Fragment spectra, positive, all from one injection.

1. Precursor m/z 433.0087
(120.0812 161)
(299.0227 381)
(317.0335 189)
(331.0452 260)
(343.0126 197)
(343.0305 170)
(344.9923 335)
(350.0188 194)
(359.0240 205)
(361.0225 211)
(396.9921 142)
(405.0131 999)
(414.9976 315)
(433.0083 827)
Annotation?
Losses from the precursor: H2O to 414.9976, CO to 405.0131. Fragments with one fitting formula: 120.0812 C8H10N+. Often a marker: 120.0812 (phenylalanine immonium); isomers are possible. Retention 0.5 min.

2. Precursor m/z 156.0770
(56.9653 67)
(58.0656 531) "C3H8N+"
(59.0689 20)
(74.9312 38)
(83.0493 50) "C5H7O+"
(83.0605 31)
(84.9598 40)
(93.0448 21)
(95.0604 61) "C5H7N2+"
(97.9914 18)
(110.0715 999) "C5H8N3+ histidine immonium"
(111.0443 21)
(111.0748 59)
(156.0768 204) "C6H10N3O2+ (precursor)"
Identity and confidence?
[M+H]+ of C6H9N3O2, probably histidine, NC(Cc1c[nH]cn1)C(=O)O. Class: Carboxylic acids and derivatives. Retention 0.5 min.
Ranked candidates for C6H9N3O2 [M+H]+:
  histidine, NC(Cc1c[nH]cn1)C(=O)O 87%
  something else 13%

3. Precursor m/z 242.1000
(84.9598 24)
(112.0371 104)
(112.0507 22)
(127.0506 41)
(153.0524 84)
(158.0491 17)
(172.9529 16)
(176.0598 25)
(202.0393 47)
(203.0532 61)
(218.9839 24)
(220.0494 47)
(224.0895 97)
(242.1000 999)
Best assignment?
[M+Na]+ of C9H17NO5, probably pantothenic acid, CC(C)(CO)C(O)C(=O)NCCC(=O)O. Retention 0.5 min.

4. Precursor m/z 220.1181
(72.0447 91) "C3H6NO+"
(85.0649 65) "C5H9O+"
(90.0550 999) "C3H8NO2+"
(90.9767 445)
(95.0604 66)
(98.0238 57) "C4H4NO2+"
(103.0755 68) "C5H11O2+ (*C(O)C(C)(C)CO)"
(116.0345 163) "C4H6NO3+ (*C(=O)NCCC(=O)O)"
(124.0761 113) "C7H10NO+"
(142.0867 60) "C7H12NO2+"
(176.1186 85)
(184.0974 232) "C9H14NO3+"
(202.1081 322) "C9H16NO4+"
(220.1181 344) "C9H18NO5+ (precursor)"
Identity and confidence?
[M+H]+ of C9H17NO5, probably pantothenic acid, CC(C)(CO)C(O)C(=O)NCCC(=O)O. Retention 0.5 min.
Ranked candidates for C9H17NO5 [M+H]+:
  pantothenic acid, CC(C)(CO)C(O)C(=O)NCCC(=O)O 84%
  something else 16%

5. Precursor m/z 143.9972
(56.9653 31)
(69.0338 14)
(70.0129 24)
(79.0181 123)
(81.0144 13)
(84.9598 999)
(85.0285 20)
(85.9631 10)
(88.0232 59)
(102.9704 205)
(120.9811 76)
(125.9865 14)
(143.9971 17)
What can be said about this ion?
Reads as calcium adduct ion (CaC3H6NO3+). Retention 0.5 min.

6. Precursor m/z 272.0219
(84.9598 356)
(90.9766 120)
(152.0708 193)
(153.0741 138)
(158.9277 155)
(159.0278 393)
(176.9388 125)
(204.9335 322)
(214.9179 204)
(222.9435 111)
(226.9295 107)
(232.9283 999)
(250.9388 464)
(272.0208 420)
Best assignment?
Reads as inorganic or metal-containing ion. Retention 0.6 min.

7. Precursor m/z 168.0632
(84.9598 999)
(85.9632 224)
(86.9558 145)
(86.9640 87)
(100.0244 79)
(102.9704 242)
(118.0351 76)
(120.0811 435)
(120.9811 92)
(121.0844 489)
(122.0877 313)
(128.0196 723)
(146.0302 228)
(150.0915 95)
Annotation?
Unassigned. Retention 0.6 min.

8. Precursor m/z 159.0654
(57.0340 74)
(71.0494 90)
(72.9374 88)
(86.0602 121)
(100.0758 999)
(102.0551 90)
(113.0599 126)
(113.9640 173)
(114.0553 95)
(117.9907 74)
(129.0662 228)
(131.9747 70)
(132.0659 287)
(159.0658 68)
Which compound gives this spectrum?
Tentative composition C7H11O4+. Possibly formed in the source. Some main peaks are unassigned, so the spectrum may be mixed. Retention 0.6 min.

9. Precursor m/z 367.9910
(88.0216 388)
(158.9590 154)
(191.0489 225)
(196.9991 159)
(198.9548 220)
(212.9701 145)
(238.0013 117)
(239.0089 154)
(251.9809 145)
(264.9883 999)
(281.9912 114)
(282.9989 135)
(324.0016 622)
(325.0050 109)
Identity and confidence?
Reads as iron adduct ion (FeC9H14NO11+). A better scan would help confirm this. Retention 0.6 min.

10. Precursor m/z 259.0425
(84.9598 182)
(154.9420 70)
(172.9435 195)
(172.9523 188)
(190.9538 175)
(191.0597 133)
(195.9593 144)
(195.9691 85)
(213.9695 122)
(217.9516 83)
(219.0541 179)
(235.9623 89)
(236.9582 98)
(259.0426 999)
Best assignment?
Reads as inorganic or metal-containing ion. Retention 0.6 min.

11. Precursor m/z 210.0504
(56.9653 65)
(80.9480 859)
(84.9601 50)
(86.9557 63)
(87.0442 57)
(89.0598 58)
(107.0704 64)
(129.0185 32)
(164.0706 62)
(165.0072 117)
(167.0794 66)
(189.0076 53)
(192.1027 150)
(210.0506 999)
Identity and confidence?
Fragments with one fitting formula: 89.0598 C4H9O2+, 87.0442 C4H7O2+. Retention 0.6 min.

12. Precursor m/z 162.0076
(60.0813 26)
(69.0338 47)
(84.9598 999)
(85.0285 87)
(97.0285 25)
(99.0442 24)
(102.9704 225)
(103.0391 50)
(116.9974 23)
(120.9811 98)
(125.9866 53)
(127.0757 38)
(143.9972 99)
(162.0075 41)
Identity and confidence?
Reads as inorganic or metal-containing ion. Retention 0.6 min.

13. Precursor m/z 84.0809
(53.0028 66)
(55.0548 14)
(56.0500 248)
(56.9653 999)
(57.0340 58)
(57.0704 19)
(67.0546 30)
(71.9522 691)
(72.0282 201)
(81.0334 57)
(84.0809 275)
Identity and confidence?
The ion is C5H10N+. Possibly formed in the source. Some main peaks are unassigned, so the spectrum may be mixed. Retention 0.6 min.

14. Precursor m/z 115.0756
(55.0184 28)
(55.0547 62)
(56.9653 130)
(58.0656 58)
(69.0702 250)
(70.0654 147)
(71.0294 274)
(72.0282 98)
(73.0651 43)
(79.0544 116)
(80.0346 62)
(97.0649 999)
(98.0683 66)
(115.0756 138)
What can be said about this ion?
Losses from the precursor: H2O to 97.0649, 2 H2O to 79.0544, CH2O2 to 69.0702. Fragments with one fitting formula: 97.0649 C6H9O+, 70.0654 C4H8N+, 69.0702 C5H9+, 58.0656 C3H8N+, 55.0547 C4H7+. Retention 0.6 min.

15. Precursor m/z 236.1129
(57.0340 90) "C3H5O+"
(102.0552 116)
(103.0585 93)
(117.0550 52) "C5H9O3+"
(154.9421 52)
(159.0653 999) "C7H11O4+"
(160.0688 76)
(161.0640 78)
(172.9440 110)
(172.9524 166)
(190.9539 102)
(190.9635 62)
(195.9596 76)
(213.9698 71)
Which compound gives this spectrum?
[M+NH4]+ of C9H14O6, probably triacetin, CC(=O)OCC(COC(C)=O)OC(C)=O. Retention 0.6 min.
Ranked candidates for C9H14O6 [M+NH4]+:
  triacetin, CC(=O)OCC(COC(C)=O)OC(C)=O 89%
  something else 11%

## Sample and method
Sample origin: Mus musculus
MS platform: Q Exactive
This injection: material: blood plasma; time: 10 weeks
Dataset: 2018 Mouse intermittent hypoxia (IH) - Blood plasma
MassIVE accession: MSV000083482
